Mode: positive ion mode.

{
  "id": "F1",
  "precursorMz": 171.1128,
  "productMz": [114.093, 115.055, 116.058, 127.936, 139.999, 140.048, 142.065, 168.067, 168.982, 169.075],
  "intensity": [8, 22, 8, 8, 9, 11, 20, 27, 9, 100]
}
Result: Best ion formula, uncertain: C8H15N2O2+. Some main peaks are unassigned, so the spectrum may be mixed. Elutes at 159 s.

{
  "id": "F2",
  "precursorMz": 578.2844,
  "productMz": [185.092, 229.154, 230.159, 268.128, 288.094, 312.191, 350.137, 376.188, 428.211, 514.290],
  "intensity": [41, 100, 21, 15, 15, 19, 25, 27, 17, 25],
  "assignment": ["C8H13N2O3+", "C11H21N2O3+", "", "", "", "", "", "", "", ""]
}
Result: C24H44N5O9S+; most likely C24H43N5O9S as [M+H]+. No structure assigned. Estimated probability 0.84. Elutes at 157 s.

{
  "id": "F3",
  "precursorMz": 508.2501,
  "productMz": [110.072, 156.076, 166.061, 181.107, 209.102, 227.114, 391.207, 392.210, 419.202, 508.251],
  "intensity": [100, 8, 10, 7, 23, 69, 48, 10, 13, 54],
  "assignment": ["C5H8N3+", "", "C7H8N3O2+", "", "", "", "", "", "C19H27N6O5+ loss of C3H7NO2", "precursor"]
}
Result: C22H34N7O7+; most likely C22H33N7O7 as [M+H]+. No structure assigned. Class: Polypeptides. Estimated probability 0.86. Elutes at 131 s.
Possible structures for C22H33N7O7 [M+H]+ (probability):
  CC(C)CC(NC(=O)CNC(=O)C1CCC(=O)N1)C(=O)NC(Cc1cnc[nH]1)C(=O)NC(C)C(=O)O (in silico) (0.12)
  CCC(C)C(NC(=O)CNC(=O)C1CCC(=O)N1)C(=O)NC(Cc1cnc[nH]1)C(=O)NC(C)C(=O)O (in silico) (0.07)
  none of these (0.81)

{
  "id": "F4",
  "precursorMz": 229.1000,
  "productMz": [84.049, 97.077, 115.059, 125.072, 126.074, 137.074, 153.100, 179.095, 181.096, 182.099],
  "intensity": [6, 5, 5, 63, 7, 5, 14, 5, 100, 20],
  "assignment": ["", "C5H9N2+ loss of C5H8O2S", "C6H11S+ loss of C4H6N2O2", "C6H9N2O+ loss of C4H8OS", "", "C4H13N2OS+ loss of C6H4O", "", "", "C9H13N2O2+ loss of CH4S", ""]
}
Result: Tentatively cyclo(methionylpropyl), CSCCC1NC(=O)C2CCCN2C1=O or a related isomer (C10H16N2O2S, [M+H]+). Estimated probability 0.55. Elutes at 158 s.
Possible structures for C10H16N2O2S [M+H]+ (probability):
  cyclo(methionylpropyl), CSCCC1NC(=O)C2CCCN2C1=O (0.55)
  none of these (0.45)

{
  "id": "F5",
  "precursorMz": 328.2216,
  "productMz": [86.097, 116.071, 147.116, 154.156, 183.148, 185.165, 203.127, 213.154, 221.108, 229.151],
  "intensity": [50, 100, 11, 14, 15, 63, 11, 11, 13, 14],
  "assignment": ["C5H12N+", "C5H10NO2+", "C11H15+ loss of C5H15N3O4", "", "C10H19N2O+ loss of C6H11NO3", "C10H21N2O+ loss of C6H9NO3", "", "", "", ""]
}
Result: C16H30N3O4+; most likely C16H29N3O4 as [M+H]+. No structure assigned. Class: Carboxylic acids and derivatives. Estimated probability 0.76. Elutes at 161 s.
Possible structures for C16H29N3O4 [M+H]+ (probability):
  Val-Ile-Pro, CCC(C)C(NC(=O)C(N)C(C)C)C(=O)N1CCCC1C(=O)O (0.14)
  Val-Leu-Pro, CC(C)CC(NC(=O)C(N)C(C)C)C(=O)N1CCCC1C(=O)O (0.14)
  Leu-Val-Pro, CC(C)CC(N)C(=O)NC(C(=O)N1CCCC1C(=O)O)C(C)C (0.13)
  Ile-Val-Pro, CCC(C)C(N)C(=O)NC(C(=O)N1CCCC1C(=O)O)C(C)C (0.13)
  none of these (0.46)

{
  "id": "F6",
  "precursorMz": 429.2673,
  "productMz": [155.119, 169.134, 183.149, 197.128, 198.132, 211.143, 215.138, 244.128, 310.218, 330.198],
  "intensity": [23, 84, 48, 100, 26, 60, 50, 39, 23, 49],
  "assignment": ["C8H15N2O+", "C9H17N2O+", "C10H19N2O+", "C10H17N2O2+", "", "", "C10H19N2O3+", "C10H18N3O4+ loss of C10H19NO2", "", ""]
}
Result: Ion formula C20H37N4O6+; adduct and structure open. Class: Polypeptides. A better scan would help confirm this. Estimated probability 0.95. Elutes at 160 s.

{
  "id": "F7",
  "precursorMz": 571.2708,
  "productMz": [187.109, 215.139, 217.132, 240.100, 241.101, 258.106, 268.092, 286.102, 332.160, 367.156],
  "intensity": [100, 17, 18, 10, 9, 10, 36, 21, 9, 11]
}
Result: Not annotated. Elutes at 123 s.

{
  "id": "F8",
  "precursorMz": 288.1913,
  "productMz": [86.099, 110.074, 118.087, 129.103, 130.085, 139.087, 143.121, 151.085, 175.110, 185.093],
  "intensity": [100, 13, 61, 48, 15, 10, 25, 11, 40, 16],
  "assignment": ["", "", "C5H12NO2+ loss of C8H14N2O2", "C6H13N2O+ loss of C7H13NO3", "", "C7H11N2O+ loss of C6H15NO3", "", "", "C7H15N2O3+ loss of C6H11NO", "C8H13N2O3+ loss of C5H13NO"]
}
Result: C13H26N3O4+; most likely C13H25N3O4 as [M+H]+. No structure assigned. Class: Polypeptides. Estimated probability 0.89. Elutes at 150 s.
Possible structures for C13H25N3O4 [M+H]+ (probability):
  Ile-Gly-Val, CCC(C)C(N)C(=O)NCC(=O)NC(C(=O)O)C(C)C (0.12)
  Leu-Gly-Val, CC(C)CC(N)C(=O)NCC(=O)NC(C(=O)O)C(C)C (0.11)
  none of these (0.77)

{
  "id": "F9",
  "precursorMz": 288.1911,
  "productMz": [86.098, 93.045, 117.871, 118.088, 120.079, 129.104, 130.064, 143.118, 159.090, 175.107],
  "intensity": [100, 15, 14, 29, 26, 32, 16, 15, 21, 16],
  "assignment": ["C5H12N+", "C5H5N2+ loss of C8H21NO4", "", "C5H12NO2+ loss of C8H14N2O2", "C8H10N+ loss of C5H16N2O4", "C6H13N2O+ loss of C7H13NO3", "C9H8N+ loss of C4H18N2O4", "C7H15N2O+ loss of C6H11NO3", "", "C7H15N2O3+ loss of C6H11NO"]
}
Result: C13H26N3O4+; most likely C13H25N3O4 as [M+H]+. No structure assigned. A better scan would help confirm this. Estimated probability 0.76. Elutes at 113 s.
Possible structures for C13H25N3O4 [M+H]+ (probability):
  Leu-Gly-Val, CC(C)CC(N)C(=O)NCC(=O)NC(C(=O)O)C(C)C (0.15)
  Gly-Ile-Val, CCC(C)C(NC(=O)CN)C(=O)NC(C(=O)O)C(C)C (0.12)
  Gly-Leu-Val, CC(C)CC(NC(=O)CN)C(=O)NC(C(=O)O)C(C)C (0.07)
  Ile-Gly-Val, CCC(C)C(N)C(=O)NCC(=O)NC(C(=O)O)C(C)C (0.03)
  none of these (0.63)

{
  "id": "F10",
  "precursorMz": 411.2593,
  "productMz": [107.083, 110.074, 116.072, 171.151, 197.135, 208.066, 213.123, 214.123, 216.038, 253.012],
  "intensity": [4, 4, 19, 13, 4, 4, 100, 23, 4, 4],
  "assignment": ["", "", "C5H10NO2+", "C9H19N2O+", "", "", "", "", "", ""]
}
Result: [M+H]+ of C20H34N4O5; probably CC(C)C(N)C(=O)NC(C(=O)N1CCCC1C(=O)N1CCCC1C(=O)O)C(C)C or a near isomer. Class: Polypeptides. Estimated probability 0.74. Elutes at 143 s.
Possible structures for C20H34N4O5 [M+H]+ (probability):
  CC(C)C(N)C(=O)NC(C(=O)N1CCCC1C(=O)N1CCCC1C(=O)O)C(C)C (0.74)
  none of these (0.26)

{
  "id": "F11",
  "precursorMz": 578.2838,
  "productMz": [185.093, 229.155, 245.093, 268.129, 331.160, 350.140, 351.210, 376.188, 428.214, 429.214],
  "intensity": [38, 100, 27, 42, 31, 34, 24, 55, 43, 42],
  "assignment": ["C8H13N2O3+", "C11H21N2O3+", "", "C12H18N3O4+", "", "C13H24N3O6S+", "", "", "", ""]
}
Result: C24H44N5O9S+; most likely C24H43N5O9S as [M+H]+. No structure assigned. A better scan would help confirm this. Estimated probability 0.72. Elutes at 133 s.

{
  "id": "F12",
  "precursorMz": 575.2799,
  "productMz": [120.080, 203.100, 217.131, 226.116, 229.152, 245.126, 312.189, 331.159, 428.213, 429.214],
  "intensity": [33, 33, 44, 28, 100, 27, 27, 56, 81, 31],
  "assignment": ["C8H10N+", "", "C8H17N4O3+", "C5H16N5O5+", "", "C9H17N4O4+", "", "", "", ""]
}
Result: C27H39N6O8+; most likely C27H38N6O8 as [M+H]+. No structure assigned. Class: Polypeptides. A better scan would help confirm this. Estimated probability 0.83. Elutes at 127 s.
Possible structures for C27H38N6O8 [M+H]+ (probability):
  NC(=O)CCC(NC(=O)C1CCCN1C(=O)C1CCCN1C(=O)C(N)Cc1ccccc1)C(=O)NC(CO)C(=O)O (0.46)
  none of these (0.54)

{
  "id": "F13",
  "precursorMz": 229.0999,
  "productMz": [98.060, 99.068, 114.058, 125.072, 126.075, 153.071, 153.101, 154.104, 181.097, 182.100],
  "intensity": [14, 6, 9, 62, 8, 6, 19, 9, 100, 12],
  "assignment": ["C5H8NO+ loss of C5H9NOS", "", "", "C6H9N2O+ loss of C4H8OS", "", "C4H13N2O2S+ loss of C6H4", "C8H13N2O+ loss of C2H4OS", "", "C9H13N2O2+ loss of CH4S", ""]
}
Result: Best ion formula, uncertain: C10H17N2O2S+. Estimated probability 0.58. Elutes at 125 s.
Possible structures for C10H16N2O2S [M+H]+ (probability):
  cyclo(methionylpropyl), CSCCC1NC(=O)C2CCCN2C1=O (0.38)
  none of these (0.62)

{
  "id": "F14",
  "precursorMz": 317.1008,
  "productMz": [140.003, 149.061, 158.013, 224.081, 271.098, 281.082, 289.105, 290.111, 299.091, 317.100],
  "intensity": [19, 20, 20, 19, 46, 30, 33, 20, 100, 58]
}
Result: Best ion formula, uncertain: C17H17O6+. Elutes at 136 s.

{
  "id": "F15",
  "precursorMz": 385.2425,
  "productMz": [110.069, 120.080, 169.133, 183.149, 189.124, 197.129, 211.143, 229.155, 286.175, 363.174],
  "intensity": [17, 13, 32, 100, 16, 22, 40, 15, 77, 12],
  "assignment": ["", "C8H10N+", "C9H17N2O+", "C10H19N2O+", "C8H17N2O3+ loss of C10H16N2O2", "C10H17N2O2+ loss of C8H16N2O3", "", "C11H21N2O3+ loss of C7H12N2O2", "C13H24N3O4+ loss of C5H9NO", ""]
}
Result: C18H33N4O5+; most likely C18H32N4O5 as [M+H]+. No structure assigned. Class: Polypeptides. A better scan would help confirm this. Estimated probability 0.93. Elutes at 114 s.
Possible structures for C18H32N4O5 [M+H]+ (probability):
  CC(C)CC(NC(=O)C1CCCN1C(=O)C(N)C(C)C)C(=O)NCC(=O)O (in silico) (0.15)
  CCC(C)C(NC(=O)C1CCCN1C(=O)C(N)C(C)C)C(=O)NCC(=O)O (in silico) (0.04)
  none of these (0.81)

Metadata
MS platform: maxis
Preparation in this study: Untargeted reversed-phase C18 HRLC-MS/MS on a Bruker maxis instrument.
Run type: medium control
Medium: CA-MHB
Data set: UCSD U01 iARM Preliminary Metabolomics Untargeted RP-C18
